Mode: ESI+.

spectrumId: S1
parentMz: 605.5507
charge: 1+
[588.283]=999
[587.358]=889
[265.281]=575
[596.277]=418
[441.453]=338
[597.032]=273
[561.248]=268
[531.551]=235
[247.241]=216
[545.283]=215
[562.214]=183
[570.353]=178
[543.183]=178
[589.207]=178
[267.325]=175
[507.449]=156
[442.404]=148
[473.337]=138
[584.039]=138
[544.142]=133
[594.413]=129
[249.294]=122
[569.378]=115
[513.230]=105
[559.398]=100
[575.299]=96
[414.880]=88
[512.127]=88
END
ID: Tentative composition C39H73O4+. This scan alone may not settle the call. Much of the strong signal is not assigned to this ion. Retention 1.7 min.

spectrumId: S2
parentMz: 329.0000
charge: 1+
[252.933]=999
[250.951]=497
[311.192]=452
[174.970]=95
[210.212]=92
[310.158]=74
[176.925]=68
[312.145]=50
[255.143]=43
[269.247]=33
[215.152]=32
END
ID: Reads as inorganic or metal-containing ion. This scan alone may not settle the call. Retention 1.9 min.

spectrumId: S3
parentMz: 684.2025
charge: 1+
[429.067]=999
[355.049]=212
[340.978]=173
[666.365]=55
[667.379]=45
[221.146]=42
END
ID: Reads as siloxane background ion. This scan alone may not settle the call. Retention 2.0 min.

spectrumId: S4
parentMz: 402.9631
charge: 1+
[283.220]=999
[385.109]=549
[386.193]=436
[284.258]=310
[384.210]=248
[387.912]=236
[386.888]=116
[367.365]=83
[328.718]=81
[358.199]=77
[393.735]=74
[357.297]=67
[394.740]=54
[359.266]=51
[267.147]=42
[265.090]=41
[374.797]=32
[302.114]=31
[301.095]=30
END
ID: Reads as inorganic or metal-containing ion. This scan alone may not settle the call. Retention 2.0 min.

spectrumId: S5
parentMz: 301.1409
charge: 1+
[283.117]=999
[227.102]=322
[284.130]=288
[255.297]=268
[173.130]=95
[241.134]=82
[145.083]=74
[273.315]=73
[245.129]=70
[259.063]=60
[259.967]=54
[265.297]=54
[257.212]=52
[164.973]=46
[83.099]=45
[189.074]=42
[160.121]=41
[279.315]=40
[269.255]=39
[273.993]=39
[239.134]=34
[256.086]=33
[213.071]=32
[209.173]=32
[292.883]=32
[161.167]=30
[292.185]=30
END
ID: Tentative composition C16H22NaO4+. This scan alone may not settle the call. Much of the strong signal is not assigned to this ion. Retention 2.1 min.

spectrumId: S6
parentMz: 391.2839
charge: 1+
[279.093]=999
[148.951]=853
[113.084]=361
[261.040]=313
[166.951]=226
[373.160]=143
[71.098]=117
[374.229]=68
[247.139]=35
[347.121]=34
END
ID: Tentative composition C24H39O4+. This scan alone may not settle the call. Much of the strong signal is not assigned to this ion. Retention 2.1 min.

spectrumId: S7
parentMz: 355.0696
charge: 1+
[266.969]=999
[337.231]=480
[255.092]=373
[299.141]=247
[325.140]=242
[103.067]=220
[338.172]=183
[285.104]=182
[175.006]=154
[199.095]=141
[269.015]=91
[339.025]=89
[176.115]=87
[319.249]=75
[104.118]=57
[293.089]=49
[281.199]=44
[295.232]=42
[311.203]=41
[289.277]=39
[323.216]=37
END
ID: Reads as siloxane background ion. This scan alone may not settle the call. Retention 2.2 min.

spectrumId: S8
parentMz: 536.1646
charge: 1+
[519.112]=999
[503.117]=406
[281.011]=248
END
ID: Reads as siloxane background ion. This scan alone may not settle the call. Retention 2.3 min.

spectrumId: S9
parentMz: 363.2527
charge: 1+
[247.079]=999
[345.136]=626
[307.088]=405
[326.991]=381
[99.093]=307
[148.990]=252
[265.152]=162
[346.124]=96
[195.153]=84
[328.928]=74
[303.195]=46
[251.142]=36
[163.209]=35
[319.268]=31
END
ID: Tentative composition C22H35O4+. This scan alone may not settle the call. Much of the strong signal is not assigned to this ion. Retention 2.5 min.

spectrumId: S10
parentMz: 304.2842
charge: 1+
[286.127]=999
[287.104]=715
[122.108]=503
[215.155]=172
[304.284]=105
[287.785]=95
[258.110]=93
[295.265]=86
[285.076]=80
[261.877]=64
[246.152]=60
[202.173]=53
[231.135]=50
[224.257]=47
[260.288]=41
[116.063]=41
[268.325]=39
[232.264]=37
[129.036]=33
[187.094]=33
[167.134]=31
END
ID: Ion formula C17H38NO3+; adduct and structure open. This scan alone may not settle the call. Much of the strong signal is not assigned to this ion. Retention 2.6 min.

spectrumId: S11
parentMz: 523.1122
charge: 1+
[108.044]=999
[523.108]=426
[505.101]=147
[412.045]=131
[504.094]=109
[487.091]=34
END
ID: Neutral losses: H2O to 505.101. Candidate ion formulas, none certain: C29H19N2O8+, score 0.61; C21H23N4O10S+, score 0.09. Top candidate: [M+H]+ of C29H18N2O8. Under C29H19N2O8+: assigned ions: 505.101 C29H17N2O7+, 108.044 C6H6NO+. Retention 2.6 min.

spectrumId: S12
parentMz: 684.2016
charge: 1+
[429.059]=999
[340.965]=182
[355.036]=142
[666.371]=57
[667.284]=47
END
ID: Reads as siloxane background ion. This scan alone may not settle the call. Retention 3.1 min.

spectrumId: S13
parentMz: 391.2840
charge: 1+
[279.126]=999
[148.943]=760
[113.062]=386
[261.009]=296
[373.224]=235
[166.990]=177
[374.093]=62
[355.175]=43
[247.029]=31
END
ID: Tentative composition C24H39O4+. This scan alone may not settle the call. Much of the strong signal is not assigned to this ion. Retention 3.2 min.

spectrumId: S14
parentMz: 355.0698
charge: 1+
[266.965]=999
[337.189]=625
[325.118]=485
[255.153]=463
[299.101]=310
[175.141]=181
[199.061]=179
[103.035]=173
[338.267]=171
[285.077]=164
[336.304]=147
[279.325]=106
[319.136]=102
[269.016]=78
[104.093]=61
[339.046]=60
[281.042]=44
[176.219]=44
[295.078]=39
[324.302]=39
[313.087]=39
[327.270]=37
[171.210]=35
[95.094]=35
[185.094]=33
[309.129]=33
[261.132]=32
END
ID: Reads as siloxane background ion. This scan alone may not settle the call. Retention 3.3 min.

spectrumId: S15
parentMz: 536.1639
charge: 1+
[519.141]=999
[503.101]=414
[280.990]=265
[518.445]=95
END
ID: Reads as siloxane background ion. This scan alone may not settle the call. Retention 3.4 min.

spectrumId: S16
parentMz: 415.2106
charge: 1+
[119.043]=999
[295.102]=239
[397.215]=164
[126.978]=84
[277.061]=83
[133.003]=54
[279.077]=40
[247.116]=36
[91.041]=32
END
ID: Tentative composition C24H31O6+. This scan alone may not settle the call. Much of the strong signal is not assigned to this ion. Retention 3.5 min.

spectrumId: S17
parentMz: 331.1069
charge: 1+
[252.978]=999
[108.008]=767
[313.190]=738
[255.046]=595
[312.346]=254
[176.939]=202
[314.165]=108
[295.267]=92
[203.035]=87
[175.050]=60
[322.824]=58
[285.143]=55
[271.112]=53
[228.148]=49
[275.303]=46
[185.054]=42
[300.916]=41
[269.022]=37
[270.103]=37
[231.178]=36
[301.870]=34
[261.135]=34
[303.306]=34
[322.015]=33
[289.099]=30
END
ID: Tentative composition C20H15N2O3+. This scan alone may not settle the call. Much of the strong signal is not assigned to this ion. Retention 3.6 min.

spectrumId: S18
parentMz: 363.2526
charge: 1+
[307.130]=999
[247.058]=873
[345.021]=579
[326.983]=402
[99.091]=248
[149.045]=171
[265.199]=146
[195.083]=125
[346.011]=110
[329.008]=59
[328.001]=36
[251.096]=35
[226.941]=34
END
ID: Tentative composition C22H35O4+. This scan alone may not settle the call. Much of the strong signal is not assigned to this ion. Retention 3.7 min.

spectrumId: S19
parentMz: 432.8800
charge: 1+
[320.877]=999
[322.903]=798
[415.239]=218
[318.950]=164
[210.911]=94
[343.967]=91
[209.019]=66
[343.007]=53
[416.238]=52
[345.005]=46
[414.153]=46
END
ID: Reads as inorganic or metal-containing ion. This scan alone may not settle the call. Retention 3.8 min.

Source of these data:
Source: Homo sapiens
Instrument: LTQ Orbitrap Velos
Preparation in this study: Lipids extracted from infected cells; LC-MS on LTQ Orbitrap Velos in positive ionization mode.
Dose: MOI 5
Time: 24 h post-infection
Method: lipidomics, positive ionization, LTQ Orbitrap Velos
Strain: 2B4
Treatment: icSARS-CoV delta ORF6 mutant infection
Material: cells
Data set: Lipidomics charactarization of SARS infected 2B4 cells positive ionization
Tags: proteomics
